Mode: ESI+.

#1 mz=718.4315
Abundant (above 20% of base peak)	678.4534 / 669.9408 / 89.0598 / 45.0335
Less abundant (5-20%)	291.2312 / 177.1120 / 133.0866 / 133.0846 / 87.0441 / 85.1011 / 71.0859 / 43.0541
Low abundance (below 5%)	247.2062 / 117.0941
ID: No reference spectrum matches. Formula: undetermined. Low-mass fragments fit 89.0598 C4H9O2+, 87.0441 C4H7O2+, 85.1011 C6H13+, 71.0859 C5H11+, 45.0335 C2H5O+, 43.0541 C3H7+. Possible markers: 89.0598 (polyethylene glycol unit).

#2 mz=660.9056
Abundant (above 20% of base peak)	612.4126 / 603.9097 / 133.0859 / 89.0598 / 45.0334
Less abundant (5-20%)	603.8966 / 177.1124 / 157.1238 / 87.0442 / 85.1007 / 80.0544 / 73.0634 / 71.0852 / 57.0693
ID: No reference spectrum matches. Formula: undetermined. Low-mass fragments fit 89.0598 C4H9O2+, 87.0442 C4H7O2+, 85.1007 C6H13+, 71.0852 C5H11+, 45.0334 C2H5O+. Possible markers: 89.0598 (polyethylene glycol unit).

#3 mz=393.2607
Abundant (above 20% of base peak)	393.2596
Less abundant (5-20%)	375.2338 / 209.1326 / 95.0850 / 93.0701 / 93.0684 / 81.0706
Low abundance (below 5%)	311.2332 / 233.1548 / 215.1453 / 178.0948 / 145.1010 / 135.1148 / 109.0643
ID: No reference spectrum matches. Formula: undetermined. Low-mass fragments fit 145.1010 C11H13+, 109.0643 C7H9O+, 93.0701 C7H9+.

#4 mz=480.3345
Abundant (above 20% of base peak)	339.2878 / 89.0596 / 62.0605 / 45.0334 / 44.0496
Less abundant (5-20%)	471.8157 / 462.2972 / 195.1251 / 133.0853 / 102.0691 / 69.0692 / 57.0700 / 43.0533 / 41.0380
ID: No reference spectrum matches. Formula: undetermined. Low-mass fragments fit 89.0596 C4H9O2+, 62.0605 C2H8NO+, 57.0700 C4H9+, 45.0334 C2H5O+, 44.0496 C2H6N+. Possible markers: 89.0596 (polyethylene glycol unit).

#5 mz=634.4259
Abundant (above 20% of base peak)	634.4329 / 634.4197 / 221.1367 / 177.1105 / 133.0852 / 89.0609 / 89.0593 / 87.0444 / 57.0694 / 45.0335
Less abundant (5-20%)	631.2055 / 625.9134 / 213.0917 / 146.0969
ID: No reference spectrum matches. Formula: undetermined. Low-mass fragments fit 146.0969 C10H12N+, 89.0593 C4H9O2+, 87.0444 C4H7O2+, 57.0694 C4H9+, 45.0335 C2H5O+. Possible markers: 89.0593 (polyethylene glycol unit).

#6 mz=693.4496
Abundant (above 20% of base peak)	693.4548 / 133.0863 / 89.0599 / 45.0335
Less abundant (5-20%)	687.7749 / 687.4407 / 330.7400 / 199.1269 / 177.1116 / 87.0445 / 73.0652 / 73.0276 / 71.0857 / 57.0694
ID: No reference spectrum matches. Formula: undetermined. Low-mass fragments fit 89.0599 C4H9O2+, 73.0652 C4H9O+, 71.0857 C5H11+, 45.0335 C2H5O+. Possible markers: 89.0599 (polyethylene glycol unit).

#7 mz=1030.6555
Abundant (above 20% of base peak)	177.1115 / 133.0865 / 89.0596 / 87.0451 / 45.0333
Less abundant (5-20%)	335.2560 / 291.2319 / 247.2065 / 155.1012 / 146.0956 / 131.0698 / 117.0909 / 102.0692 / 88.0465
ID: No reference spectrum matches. Formula: undetermined. Low-mass fragments fit 117.0909 C6H13O2+, 89.0596 C4H9O2+, 45.0333 C2H5O+. Possible markers: 89.0596 (polyethylene glycol unit).

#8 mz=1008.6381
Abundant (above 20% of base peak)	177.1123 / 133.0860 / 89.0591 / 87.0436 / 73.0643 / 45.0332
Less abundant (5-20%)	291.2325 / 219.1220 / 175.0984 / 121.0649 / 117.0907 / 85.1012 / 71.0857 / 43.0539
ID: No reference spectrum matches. Formula: undetermined. Low-mass fragments fit 121.0649 C8H9O+, 117.0907 C6H13O2+, 85.1012 C6H13+, 71.0857 C5H11+, 45.0332 C2H5O+, 43.0539 C3H7+.

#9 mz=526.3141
Abundant (above 20% of base peak)	526.3098 [C24H49NO9P+ precursor] / 341.3058 [C21H41O3+ loss of C3H8NO6P] / 106.0498 [C3H8NO3+] / 88.0393 [C3H6NO2+]
Less abundant (5-20%)	508.3029 [C24H47NO8P+ loss of H2O] / 421.2706 [C21H42O6P+ loss of C3H7NO3] / 411.3180 / 242.0477 / 155.0107 [C3H8O5P+] / 121.1003 [C9H13+] / 93.0707 [C7H9+] / 84.0797 / 71.0846 [C5H11+] / 57.0696 [C4H9+]
ID: Tentatively the lipid LPS 18:0 (C24H48NO9P, [M+H]+).

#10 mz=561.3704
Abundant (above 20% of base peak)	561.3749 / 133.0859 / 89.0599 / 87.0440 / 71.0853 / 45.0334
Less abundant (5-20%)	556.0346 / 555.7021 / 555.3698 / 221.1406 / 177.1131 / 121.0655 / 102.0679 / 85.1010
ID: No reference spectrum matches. Formula: undetermined. Low-mass fragments fit 89.0599 C4H9O2+, 87.0440 C4H7O2+, 85.1010 C6H13+, 71.0853 C5H11+, 45.0334 C2H5O+. Possible markers: 89.0599 (polyethylene glycol unit).

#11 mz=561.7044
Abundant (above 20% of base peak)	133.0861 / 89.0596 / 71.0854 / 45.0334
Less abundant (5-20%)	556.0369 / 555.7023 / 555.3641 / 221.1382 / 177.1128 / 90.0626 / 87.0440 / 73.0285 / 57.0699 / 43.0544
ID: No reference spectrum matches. Formula: undetermined. Low-mass fragments fit 89.0596 C4H9O2+, 87.0440 C4H7O2+, 73.0285 C3H5O2+, 71.0854 C5H11+, 57.0699 C4H9+, 45.0334 C2H5O+, 43.0544 C3H7+. Possible markers: 89.0596 (polyethylene glycol unit).

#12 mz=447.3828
Abundant (above 20% of base peak)	411.3613 [C29H47O+ loss of 2 H2O] / 149.0961 [C10H13O+]
Less abundant (5-20%)	235.1498 / 185.1297 / 137.1323 [C10H17+] / 137.0939 / 121.1011 [C9H13+] / 68.0585 / 55.0549 [C4H7+]
Low abundance (below 5%)	377.2816 / 195.0652 / 121.0504 / 83.0857 [C6H11+] / 41.0377 [C3H5+]
ID: Ion formula probably C29H51O3+.
Possible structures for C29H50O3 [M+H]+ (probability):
  Tocopherylquinone, CC1=C(C)C(=O)C(CCC(C)(O)CCCC(C)CCCC(C)CCCC(C)C)=C(C)C1=O, p=0.33
  other, p=0.67

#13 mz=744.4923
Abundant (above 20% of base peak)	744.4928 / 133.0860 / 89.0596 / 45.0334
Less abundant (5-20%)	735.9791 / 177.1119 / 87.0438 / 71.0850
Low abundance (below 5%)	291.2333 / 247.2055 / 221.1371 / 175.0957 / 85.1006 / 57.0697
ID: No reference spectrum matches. Formula: undetermined. Low-mass fragments fit 89.0596 C4H9O2+, 87.0438 C4H7O2+, 57.0697 C4H9+, 45.0334 C2H5O+. Possible markers: 89.0596 (polyethylene glycol unit).

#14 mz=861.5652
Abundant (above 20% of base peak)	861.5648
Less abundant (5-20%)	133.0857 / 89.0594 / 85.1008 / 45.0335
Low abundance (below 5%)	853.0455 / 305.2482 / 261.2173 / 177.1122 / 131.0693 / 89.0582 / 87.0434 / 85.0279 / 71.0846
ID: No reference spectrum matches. Formula: undetermined. Low-mass fragments fit 89.0594 C4H9O2+, 85.1008 C6H13+, 45.0335 C2H5O+. Possible markers: 89.0594 (polyethylene glycol unit).

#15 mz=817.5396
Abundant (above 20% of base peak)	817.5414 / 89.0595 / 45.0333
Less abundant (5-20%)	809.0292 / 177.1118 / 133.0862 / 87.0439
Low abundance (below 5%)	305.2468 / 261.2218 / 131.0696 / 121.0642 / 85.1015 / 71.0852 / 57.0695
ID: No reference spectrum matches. Formula: undetermined. Low-mass fragments fit 89.0595 C4H9O2+, 87.0439 C4H7O2+, 85.1015 C6H13+, 71.0852 C5H11+, 57.0695 C4H9+, 45.0333 C2H5O+. Possible markers: 89.0595 (polyethylene glycol unit).

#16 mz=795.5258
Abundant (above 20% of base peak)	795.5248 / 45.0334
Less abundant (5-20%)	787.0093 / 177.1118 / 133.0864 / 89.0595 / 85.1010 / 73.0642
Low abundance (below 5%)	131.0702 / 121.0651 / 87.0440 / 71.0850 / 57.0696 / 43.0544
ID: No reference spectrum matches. Formula: undetermined. Low-mass fragments fit 131.0702 C6H11O3+, 121.0651 C8H9O+, 89.0595 C4H9O2+, 87.0440 C4H7O2+, 85.1010 C6H13+, 57.0696 C4H9+, 45.0334 C2H5O+, 43.0544 C3H7+. Possible markers: 89.0595 (polyethylene glycol unit).

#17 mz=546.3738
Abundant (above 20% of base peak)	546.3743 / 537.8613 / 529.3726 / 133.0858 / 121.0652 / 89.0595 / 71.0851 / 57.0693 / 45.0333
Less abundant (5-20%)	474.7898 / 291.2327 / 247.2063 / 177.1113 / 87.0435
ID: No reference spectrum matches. Formula: undetermined. Low-mass fragments fit 121.0652 C8H9O+, 89.0595 C4H9O2+, 45.0333 C2H5O+. Possible markers: 89.0595 (polyethylene glycol unit).

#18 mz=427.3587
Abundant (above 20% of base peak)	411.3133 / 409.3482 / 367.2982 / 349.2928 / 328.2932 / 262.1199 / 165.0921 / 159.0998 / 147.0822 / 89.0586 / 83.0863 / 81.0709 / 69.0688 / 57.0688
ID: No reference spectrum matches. Formula: undetermined. Precursor loses H2O to 409.3482.

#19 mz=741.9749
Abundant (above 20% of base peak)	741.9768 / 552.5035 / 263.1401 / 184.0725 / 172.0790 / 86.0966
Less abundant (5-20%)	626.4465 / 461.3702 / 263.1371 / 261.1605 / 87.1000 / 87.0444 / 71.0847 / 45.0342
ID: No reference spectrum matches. Formula: undetermined. Low-mass fragments fit 87.0444 C4H7O2+, 86.0966 C5H12N+.

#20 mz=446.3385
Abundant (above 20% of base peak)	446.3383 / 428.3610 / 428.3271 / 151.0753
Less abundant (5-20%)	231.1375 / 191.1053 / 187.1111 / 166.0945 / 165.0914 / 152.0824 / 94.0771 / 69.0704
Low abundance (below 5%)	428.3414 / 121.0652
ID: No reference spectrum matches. Formula: undetermined. Precursor loses H2O to 428.3271. Low-mass fragments fit 165.0914 C10H13O2+, 151.0753 C9H11O2+, 121.0652 C8H9O+.

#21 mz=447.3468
Abundant (above 20% of base peak)	429.3355 [C28H45O3+ loss of H2O] / 167.0701 [C9H11O3+] / 83.0855 [C6H11+] / 69.0692 [C5H9+]
Less abundant (5-20%)	429.3669 / 291.1939 / 181.0852 [C10H13O3+] / 151.0750 [C9H11O2+] / 147.1147 / 111.1167 [C8H15+] / 97.1012 [C7H13+] / 71.0849 [C5H11+] / 57.0695 [C4H9+] / 43.0538 [C3H7+]
ID: Likely formula C28H46O4 ([M+H]+, ion C28H47O4+).
